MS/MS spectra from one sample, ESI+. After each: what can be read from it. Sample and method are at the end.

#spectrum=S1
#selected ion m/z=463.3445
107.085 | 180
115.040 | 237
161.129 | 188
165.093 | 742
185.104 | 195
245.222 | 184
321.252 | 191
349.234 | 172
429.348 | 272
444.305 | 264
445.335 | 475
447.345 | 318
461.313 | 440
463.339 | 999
Ion formula probably C28H47O5+. A better scan would help confirm this. Some main peaks are unassigned, so the spectrum may be mixed. It comes off at 9.1 min.

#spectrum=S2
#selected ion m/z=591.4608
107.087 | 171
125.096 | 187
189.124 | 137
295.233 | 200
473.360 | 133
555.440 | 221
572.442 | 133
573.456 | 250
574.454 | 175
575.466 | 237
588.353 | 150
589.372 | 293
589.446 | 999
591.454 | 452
Ion formula probably C36H63O6+. It comes off at 9.2 min.

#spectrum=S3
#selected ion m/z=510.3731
142.028 | 999
159.121 | 41
161.138 | 89
175.152 | 97
215.179 | 68 C16H23+
217.196 | 40 C16H25+
247.246 | 51
369.351 | 301 C27H45+
370.361 | 119
471.351 | 40
491.374 | 55
507.323 | 62
507.375 | 67
510.376 | 85
[M+H]+ of C29H52NO4P; probably CC(C)CCCC(C)C1CCC2C3CC=C4CC(OP(=O)(O)OCCN)CCC4(C)C3CCC12C or a near isomer. Likely class: Steroids and steroid derivatives. It comes off at 9.2 min.
Candidates, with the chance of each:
CC(C)CCCC(C)C1CCC2C3CC=C4CC(OP(=O)(O)OCCN)CCC4(C)C3CCC12C as [M+H]+ (0.43)
CC(C)CCCC(C)C1CCC2C3CC=C4CC(OP5(=O)OCCO5)CCC4(C)C3CCC12C as [M+NH4]+ (0.03)
other (0.54)

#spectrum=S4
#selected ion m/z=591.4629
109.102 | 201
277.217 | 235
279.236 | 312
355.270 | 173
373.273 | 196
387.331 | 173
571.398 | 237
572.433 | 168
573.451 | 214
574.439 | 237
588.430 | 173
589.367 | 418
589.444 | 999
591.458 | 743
Ion formula probably C36H63O6+. A better scan would help confirm this. It comes off at 9.1 min.

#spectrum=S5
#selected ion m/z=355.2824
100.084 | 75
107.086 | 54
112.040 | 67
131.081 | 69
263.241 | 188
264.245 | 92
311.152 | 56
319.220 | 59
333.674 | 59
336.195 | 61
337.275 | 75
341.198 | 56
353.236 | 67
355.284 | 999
Ion formula C21H39O4+; adduct and structure open. A better scan would help confirm this. It comes off at 9.1 min.

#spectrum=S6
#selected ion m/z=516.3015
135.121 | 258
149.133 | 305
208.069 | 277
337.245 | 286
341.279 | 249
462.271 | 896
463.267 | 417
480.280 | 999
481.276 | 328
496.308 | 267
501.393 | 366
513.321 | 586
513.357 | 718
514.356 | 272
Ion formula probably C26H46NO7S+. It comes off at 9.0 min.

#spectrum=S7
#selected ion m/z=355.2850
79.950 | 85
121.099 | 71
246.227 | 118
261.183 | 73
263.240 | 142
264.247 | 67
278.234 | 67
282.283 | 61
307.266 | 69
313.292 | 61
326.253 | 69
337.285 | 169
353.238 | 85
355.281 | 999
Ion formula C21H39O4+; adduct and structure open. A better scan would help confirm this. It comes off at 9.2 min.

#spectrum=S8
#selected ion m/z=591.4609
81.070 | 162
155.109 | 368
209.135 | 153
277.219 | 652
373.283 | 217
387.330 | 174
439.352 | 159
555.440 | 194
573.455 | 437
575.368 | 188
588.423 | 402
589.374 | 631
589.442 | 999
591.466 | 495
Ion formula probably C36H63O6+. It comes off at 9.1 min.

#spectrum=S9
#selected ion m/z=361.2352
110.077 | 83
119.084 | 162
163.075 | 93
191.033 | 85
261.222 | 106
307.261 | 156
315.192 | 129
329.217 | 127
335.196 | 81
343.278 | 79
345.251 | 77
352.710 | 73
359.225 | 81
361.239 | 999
Ion formula probably C22H33O4+. A better scan would help confirm this. It comes off at 9.0 min.

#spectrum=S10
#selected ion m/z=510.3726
142.028 | 999
159.117 | 74 C12H15+
161.136 | 108
175.154 | 92
297.204 | 80
369.354 | 553 C27H45+
370.358 | 83
447.311 | 62
473.358 | 72
491.380 | 89
491.399 | 79
493.397 | 61
507.360 | 188
508.370 | 62
[M+H]+ of C29H52NO4P; a weak lead is CC(C)CCCC(C)C1CCC2C3CC=C4CC(OP(=O)(O)OCCN)CCC4(C)C3CCC12C or something close to it. It comes off at 9.2 min.
Candidates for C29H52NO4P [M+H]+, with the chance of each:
CC(C)CCCC(C)C1CCC2C3CC=C4CC(OP(=O)(O)OCCN)CCC4(C)C3CCC12C (0.43)
other (0.57)

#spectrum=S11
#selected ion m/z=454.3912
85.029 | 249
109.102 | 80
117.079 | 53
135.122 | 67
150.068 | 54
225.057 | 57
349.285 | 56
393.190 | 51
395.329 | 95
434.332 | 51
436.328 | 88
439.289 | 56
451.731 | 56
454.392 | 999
Ion formula C27H52NO4+; adduct and structure open. A better scan would help confirm this. It comes off at 9.1 min.

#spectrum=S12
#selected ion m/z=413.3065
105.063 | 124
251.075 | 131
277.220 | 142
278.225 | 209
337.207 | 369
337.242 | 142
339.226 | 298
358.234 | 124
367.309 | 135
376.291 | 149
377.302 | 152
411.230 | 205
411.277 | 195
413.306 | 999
Ion formula C27H41O3+; adduct and structure open. A better scan would help confirm this. Some main peaks are unassigned, so the spectrum may be mixed. It comes off at 9.0 min.

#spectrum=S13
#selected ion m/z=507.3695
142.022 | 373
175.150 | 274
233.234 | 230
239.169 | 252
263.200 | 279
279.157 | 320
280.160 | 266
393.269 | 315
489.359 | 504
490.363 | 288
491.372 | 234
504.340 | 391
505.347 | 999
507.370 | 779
Losses from the precursor: H2O to 489.359. It comes off at 9.1 min.

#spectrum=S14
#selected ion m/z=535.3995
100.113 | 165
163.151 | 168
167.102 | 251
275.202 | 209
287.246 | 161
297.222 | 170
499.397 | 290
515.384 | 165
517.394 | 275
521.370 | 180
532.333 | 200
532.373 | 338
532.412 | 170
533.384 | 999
Fragments with one fitting formula: 100.113 C6H14N+. It comes off at 9.0 min.

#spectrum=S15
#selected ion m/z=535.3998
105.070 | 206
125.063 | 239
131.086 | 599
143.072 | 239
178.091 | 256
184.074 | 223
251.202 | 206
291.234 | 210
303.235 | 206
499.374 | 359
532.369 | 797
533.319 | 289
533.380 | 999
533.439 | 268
Fragments with one fitting formula: 105.070 C8H9+. It comes off at 9.0 min.

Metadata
Organism or sample type: Mus musculus
Instrument: maXis
Preparation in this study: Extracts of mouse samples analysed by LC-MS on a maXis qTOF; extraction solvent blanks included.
Model: MUP-uPA
Genotype: Cd8a knockout
Title: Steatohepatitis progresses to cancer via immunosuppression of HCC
